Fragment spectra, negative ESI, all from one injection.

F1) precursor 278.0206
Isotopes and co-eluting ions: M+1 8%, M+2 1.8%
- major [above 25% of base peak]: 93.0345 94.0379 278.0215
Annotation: Ion formula probably C13H9O5S-. The selected precursor is its M+1 isotope peak. (p = 0.72). It comes off at 7.5 min.

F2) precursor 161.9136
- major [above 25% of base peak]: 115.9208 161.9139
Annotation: Reads as inorganic or metal-containing ion. (p = 0.65). It comes off at 7.1 min.

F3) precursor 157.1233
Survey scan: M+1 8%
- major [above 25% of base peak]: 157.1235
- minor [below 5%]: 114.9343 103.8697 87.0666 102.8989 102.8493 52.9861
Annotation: Ion formula probably C9H17O2-. It comes off at 7.1 min.

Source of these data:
Species: Mus musculus
Acquired on: Thermo Exactive Plus Orbitrap
Run details: method: HILIC, negative mode; treatment: medium control (no LPS, complete medium); genotype: wild type; material: bone marrow-derived macrophages; time: 9 h; chromatography: HILIC; XBridge BEH Amide (150 x 2.1mm, 2.5um)
Title: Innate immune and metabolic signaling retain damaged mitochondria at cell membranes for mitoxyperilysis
